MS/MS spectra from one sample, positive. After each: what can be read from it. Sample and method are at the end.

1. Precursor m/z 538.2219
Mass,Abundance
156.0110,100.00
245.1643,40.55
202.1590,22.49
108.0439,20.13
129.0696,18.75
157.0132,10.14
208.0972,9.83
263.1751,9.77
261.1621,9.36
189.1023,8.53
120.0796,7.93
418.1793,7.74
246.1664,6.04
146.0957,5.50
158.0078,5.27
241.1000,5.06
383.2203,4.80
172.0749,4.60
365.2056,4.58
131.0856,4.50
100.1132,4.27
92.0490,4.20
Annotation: Tentative composition C25H36N3O8S+. Estimated probability 0.59. It comes off at 5.1 min.
Peak formulas, by exact mass: 418.1793 C21H28N3O4S+; 383.2203 C24H31O4+; 263.1751 C15H23N2O2+; 245.1643 C15H21N2O+; 208.0972 C11H14NO3+; 202.1590 C14H20N+; 189.1023 C11H13N2O+; 172.0749 C11H10NO+; 158.0078 C5H4NO5+; 156.0110 C6H6NO2S+; 146.0957 C10H12N+; 131.0856 C10H11+; 129.0696 C10H9+; 120.0796 C8H10N+; 108.0439 C6H6NO+; 92.0490 C6H6N+
Structure candidates for C25H35N3O8S [M+H]+, most likely first: CC(C)CN(CC(O)C(Cc1ccccc1)NC(=O)OC(CCO)C(=O)O)S(=O)(=O)c1ccc(N)cc1 (in silico): 0.10; none of these: 0.90

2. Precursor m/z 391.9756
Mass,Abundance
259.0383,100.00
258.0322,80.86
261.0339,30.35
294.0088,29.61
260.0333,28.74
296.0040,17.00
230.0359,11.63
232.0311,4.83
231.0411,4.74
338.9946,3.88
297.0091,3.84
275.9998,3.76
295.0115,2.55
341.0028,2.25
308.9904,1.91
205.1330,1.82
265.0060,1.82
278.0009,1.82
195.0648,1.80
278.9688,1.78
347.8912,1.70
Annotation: Tentative composition C14H12Cl2NO6S+. It comes off at 5.2 min.

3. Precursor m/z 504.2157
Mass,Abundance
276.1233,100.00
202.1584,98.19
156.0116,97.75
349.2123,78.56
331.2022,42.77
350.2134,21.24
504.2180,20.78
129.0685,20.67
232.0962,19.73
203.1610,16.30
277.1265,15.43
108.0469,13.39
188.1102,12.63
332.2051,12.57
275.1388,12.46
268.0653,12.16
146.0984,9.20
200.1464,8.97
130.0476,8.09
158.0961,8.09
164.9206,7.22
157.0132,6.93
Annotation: Tentative composition C25H34N3O6S+. Likely class: Benzene and substituted derivatives. Estimated probability 0.65. It comes off at 5.3 min.
Peak formulas, by exact mass: 504.2180 C25H34N3O6S+ (precursor); 349.2123 C19H29N2O4+; 331.2022 C19H27N2O3+; 276.1233 C15H18NO4+; 275.1388 C15H19N2O3+; 268.0653 C15H12N2OS+•; 232.0962 C13H14NO3+; 202.1584 C14H20N+; 200.1464 C11H22NS+; 188.1102 C9H18NOS+; 158.0961 C11H12N+; 156.0116 C6H6NO2S+; 108.0469 C3H10NOS+

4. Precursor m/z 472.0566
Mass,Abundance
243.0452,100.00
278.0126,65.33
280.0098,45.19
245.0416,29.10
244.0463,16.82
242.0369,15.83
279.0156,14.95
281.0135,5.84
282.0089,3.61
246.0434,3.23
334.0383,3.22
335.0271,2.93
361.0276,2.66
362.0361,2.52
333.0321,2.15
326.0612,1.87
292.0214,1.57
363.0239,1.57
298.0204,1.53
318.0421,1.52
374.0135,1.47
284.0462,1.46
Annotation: [M+H]+ of C20H19Cl2NO8; a weak lead is Cc1ccc(Cl)c(Nc2ccccc2C(=O)OC2OC(C(=O)O)C(O)C(O)C2O)c1Cl or something close to it. Estimated probability 0.63. It comes off at 5.7 min.
Peak formulas, by exact mass: 280.0098 C11H6NO8+; 278.0126 C14H10Cl2NO+; 245.0416 C7H14ClO7+; 243.0452 C14H10ClNO+•; 242.0369 C14H9ClNO+
Structure candidates for C20H19Cl2NO8 [M+H]+, most likely first: Cc1ccc(Cl)c(Nc2ccccc2C(=O)OC2OC(C(=O)O)C(O)C(O)C2O)c1Cl: 0.63; diclofenac beta-glucosiduronic acid, O=C(Cc1ccccc1Nc1c(Cl)cccc1Cl)OC1OC(C(=O)O)C(O)C(O)C1O: 0.13; none of these: 0.24

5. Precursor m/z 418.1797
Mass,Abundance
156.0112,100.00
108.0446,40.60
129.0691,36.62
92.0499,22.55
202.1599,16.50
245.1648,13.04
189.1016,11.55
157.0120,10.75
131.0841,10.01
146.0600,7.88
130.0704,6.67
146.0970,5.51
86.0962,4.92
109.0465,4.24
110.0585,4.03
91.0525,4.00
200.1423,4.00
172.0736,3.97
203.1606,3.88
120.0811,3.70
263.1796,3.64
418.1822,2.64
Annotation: Tentatively CC(C)CN(CC1OC(=O)NC1Cc1ccccc1)S(=O)(=O)c1ccc(N)cc1 (C21H27N3O4S, [M+H]+). Likely class: Benzene and substituted derivatives. Estimated probability 0.57. It comes off at 5.7 min.
Peak formulas, by exact mass: 418.1822 C21H28N3O4S+ (precursor); 245.1648 C15H21N2O+; 189.1016 C11H13N2O+; 156.0112 C6H6NO2S+; 146.0970 C10H12N+; 146.0600 C9H8NO+; 129.0691 C10H9+; 108.0446 C6H6NO+; 92.0499 C6H6N+; 86.0962 C5H12N+
Structure candidates for C21H27N3O4S [M+H]+, most likely first: CC(C)CN(CC1OC(=O)NC1Cc1ccccc1)S(=O)(=O)c1ccc(N)cc1: 0.57; CC(C)CN(CC(O)C(Cc1ccccc1)N=C=O)S(=O)(=O)c1ccc(N)cc1: 0.07; none of these: 0.36

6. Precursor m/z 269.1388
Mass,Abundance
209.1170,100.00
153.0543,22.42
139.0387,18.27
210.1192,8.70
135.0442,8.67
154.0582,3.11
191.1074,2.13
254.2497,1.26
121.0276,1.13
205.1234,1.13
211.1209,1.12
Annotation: Tentatively CCCCCc1oc(CCC(=O)O)c(C(=O)O)c1C (C14H20O5, [M+H]+). Estimated probability 0.62. It comes off at 6.0 min.
Peak formulas, by exact mass: 209.1170 C12H17O3+; 153.0543 C8H9O3+; 139.0387 C7H7O3+; 135.0442 C8H7O2+
Structure candidates for C14H20O5 [M+H]+, most likely first: CCCCCc1oc(CCC(=O)O)c(C(=O)O)c1C: 0.62; none of these: 0.38

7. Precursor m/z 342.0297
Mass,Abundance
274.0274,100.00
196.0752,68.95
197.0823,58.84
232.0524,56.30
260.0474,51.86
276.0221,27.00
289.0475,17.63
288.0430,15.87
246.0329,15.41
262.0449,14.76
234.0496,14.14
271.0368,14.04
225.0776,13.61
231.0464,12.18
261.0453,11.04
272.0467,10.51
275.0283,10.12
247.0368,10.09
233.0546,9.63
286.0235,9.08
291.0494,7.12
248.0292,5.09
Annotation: Likely formula C15H13Cl2NO4 ([M+H]+, ion C15H14Cl2NO4+). Estimated probability 0.76. It comes off at 6.0 min.
Peak formulas, by exact mass: 288.0430 C15H11ClNO3+; 274.0274 C14H9ClNO3+; 272.0467 C15H11ClNO2+; 260.0474 C14H11ClNO2+; 232.0524 C13H11ClNO+; 225.0776 C14H11NO2+•; 197.0823 C13H11NO+•; 196.0752 C13H10NO+
Structure candidates for C15H13Cl2NO4 [M+H]+, most likely first: 3'-hydroxy-4'-methoxydiclofenac, COc1cc(Cl)c(Nc2ccccc2CC(=O)O)c(Cl)c1O: 0.21; COc1c(O)cc(Cl)c(Nc2ccccc2CC(=O)O)c1Cl: 0.10; COc1ccc(Nc2c(Cl)cc(O)cc2Cl)c(CC(=O)O)c1 (in silico): 0.04; COc1cc(Cl)c(Nc2ccc(O)cc2CC(=O)O)c(Cl)c1 (in silico): 0.03; none of these: 0.62

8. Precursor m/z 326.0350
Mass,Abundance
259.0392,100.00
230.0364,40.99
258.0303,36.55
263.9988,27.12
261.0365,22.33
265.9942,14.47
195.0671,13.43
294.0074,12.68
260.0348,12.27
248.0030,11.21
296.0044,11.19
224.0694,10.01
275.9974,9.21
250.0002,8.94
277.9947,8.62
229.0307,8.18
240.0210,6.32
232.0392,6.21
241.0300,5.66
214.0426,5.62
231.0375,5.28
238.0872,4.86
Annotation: Likely formula C15H13Cl2NO3 ([M+H]+, ion C15H14Cl2NO3+). Estimated probability 0.76. It comes off at 6.5 min.
Peak formulas, by exact mass: 294.0074 C14H10Cl2NO2+; 275.9974 C14H8Cl2NO+; 259.0392 C14H10ClNO2+•; 258.0303 C14H9ClNO2+; 248.0030 C13H8Cl2N+; 240.0210 C14H7ClNO+; 230.0364 C13H9ClNO+; 224.0694 C14H10NO2+; 195.0671 C13H9NO+•
Structure candidates for C15H13Cl2NO3 [M+H]+, most likely first: COC(=O)c1ccccc1Nc1c(Cl)cc(O)c(C)c1Cl (in silico): 0.05; COC(=O)c1c(-c2cccc(Cl)c2Cl)cc(C)nc1CO (in silico): 0.04; COC(=O)c1c(-c2cccc(Cl)c2Cl)cc(CO)nc1C (in silico): 0.03; none of these: 0.88

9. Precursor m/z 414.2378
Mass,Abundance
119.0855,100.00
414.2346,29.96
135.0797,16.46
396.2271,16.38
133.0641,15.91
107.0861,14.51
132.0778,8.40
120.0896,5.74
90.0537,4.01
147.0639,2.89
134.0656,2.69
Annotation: Losses from the precursor: H2O to 396.2271. Ranked ion formulas (unconfirmed): C23H32N3O4+ (score 0.53, explains 90%). The first would be C23H31N3O4 as [M+H]+. If C23H32N3O4+: peaks explained: 396.2271 C23H30N3O3+, 135.0797 C9H11O+, 133.0641 C9H9O+, 119.0855 C9H11+, 107.0861 C8H11+. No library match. It comes off at 6.7 min.

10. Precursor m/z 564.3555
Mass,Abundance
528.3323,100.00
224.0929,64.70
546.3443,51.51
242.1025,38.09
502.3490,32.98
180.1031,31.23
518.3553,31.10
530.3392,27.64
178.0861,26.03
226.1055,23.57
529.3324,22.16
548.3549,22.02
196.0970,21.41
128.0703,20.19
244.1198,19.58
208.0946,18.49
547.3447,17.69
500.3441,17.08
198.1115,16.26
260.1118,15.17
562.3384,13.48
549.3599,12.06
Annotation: Losses from the precursor: H2O to 546.3443, 2 H2O to 528.3323. No confident formula. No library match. It comes off at 7.0 min.

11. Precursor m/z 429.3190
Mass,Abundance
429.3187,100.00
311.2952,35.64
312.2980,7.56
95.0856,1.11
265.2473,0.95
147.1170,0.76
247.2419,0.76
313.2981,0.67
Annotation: Ranked ion formulas (unconfirmed): C24H45O6+ (score 0.12, explains 66%). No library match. It comes off at 7.8 min.

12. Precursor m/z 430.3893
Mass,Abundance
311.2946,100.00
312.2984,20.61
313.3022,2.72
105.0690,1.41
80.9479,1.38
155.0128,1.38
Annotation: [M]+ of C25H52NO4; a weak lead is bis(2-hydroxyethyl)-methyl-(2-octadecanoyloxyethyl)azanium, CCCCCCCCCCCCCCCCCC(=O)OCC[N+](C)(CCO)CCO or something close to it. Estimated probability 0.62. It comes off at 7.9 min.
Peak formulas, by exact mass: 311.2946 C20H39O2+
Structure candidates, most likely first: bis(2-hydroxyethyl)-methyl-(2-octadecanoyloxyethyl)azanium, CCCCCCCCCCCCCCCCCC(=O)OCC[N+](C)(CCO)CCO as [M]+: 0.62; 2-(2-prop-2-enoxyethoxy)ethyl octadecanoate, C=CCOCCOCCOC(=O)CCCCCCCCCCCCCCCCC as [M+NH4]+: 0.04; 2-[2-[2-(methylamino)ethoxy]ethoxy]ethyl octadecanoate, CCCCCCCCCCCCCCCCCC(=O)OCCOCCOCCNC as [M+H]+: 0.03; none of these: 0.31

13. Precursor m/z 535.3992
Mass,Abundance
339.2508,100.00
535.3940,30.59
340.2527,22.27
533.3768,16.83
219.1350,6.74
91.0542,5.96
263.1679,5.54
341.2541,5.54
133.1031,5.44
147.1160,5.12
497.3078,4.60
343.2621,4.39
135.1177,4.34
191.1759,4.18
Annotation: By mass alone: 147.1160 C11H15+, 91.0542 C7H7+. No confident formula. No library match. It comes off at 8.6 min.

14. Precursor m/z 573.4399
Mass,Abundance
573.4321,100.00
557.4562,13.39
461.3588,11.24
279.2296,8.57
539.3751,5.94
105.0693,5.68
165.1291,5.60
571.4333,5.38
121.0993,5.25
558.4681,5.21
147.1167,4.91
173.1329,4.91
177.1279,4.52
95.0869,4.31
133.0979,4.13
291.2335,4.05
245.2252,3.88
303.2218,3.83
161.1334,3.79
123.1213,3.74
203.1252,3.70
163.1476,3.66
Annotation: By mass alone: 173.1329 C13H17+, 163.1476 C12H19+, 147.1167 C11H15+, 105.0693 C8H9+. No confident formula. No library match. It comes off at 9.2 min.

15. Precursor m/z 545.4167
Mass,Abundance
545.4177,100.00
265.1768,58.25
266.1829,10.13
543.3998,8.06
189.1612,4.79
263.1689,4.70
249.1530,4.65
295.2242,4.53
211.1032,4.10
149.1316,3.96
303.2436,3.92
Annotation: Tentative composition C32H58NaO5+. Estimated probability 0.69. It comes off at 9.8 min.
Peak formulas, by exact mass: 545.4177 C32H58NaO5+ (precursor); 295.2242 C16H32NaO3+; 265.1768 C14H26NaO3+; 149.1316 C11H17+

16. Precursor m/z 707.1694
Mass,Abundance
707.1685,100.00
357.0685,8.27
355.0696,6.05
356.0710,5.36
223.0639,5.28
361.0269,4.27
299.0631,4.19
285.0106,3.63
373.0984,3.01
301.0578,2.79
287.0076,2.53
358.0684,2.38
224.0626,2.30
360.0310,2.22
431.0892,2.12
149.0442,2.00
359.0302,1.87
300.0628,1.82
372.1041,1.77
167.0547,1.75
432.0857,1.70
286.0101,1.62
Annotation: Reads as siloxane background ion. A better scan would help confirm this. Estimated probability 0.93. It comes off at 10.0 min.

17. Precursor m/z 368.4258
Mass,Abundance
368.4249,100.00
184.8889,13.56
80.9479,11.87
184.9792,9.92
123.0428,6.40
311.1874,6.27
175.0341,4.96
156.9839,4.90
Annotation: Tentative composition C25H54N+. It comes off at 13.0 min.

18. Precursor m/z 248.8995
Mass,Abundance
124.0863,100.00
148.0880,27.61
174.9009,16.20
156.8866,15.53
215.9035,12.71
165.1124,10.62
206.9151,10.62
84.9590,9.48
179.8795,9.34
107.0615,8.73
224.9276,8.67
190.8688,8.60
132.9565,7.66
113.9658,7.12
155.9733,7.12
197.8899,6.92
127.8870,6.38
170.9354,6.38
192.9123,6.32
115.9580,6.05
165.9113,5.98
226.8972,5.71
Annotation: Reads as inorganic or metal-containing ion. A better scan would help confirm this. Estimated probability 0.59. It comes off at 13.3 min.

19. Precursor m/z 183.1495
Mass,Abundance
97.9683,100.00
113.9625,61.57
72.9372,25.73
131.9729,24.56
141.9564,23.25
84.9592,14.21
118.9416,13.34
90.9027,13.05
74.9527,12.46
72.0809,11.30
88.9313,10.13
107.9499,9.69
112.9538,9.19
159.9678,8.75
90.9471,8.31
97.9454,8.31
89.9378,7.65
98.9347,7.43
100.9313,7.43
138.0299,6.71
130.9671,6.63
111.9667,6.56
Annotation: Reads as inorganic or metal-containing ion. Estimated probability 0.80. It comes off at 13.8 min.

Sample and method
Source: Homo sapiens
Mass spectrometer: maXis
Study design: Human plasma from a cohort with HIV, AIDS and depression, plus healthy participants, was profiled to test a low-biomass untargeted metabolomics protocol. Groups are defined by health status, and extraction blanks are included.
Extract: ethanol-water (9:1)
Method: C18 reverse phase, positive ESI, Bruker maXis Impact HD
Clinical group: AIDS
Rerun: yes
Material: blood plasma
Title: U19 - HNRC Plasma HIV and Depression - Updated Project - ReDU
Keywords: HNRC, Plasma, HIV, Depression
MassIVE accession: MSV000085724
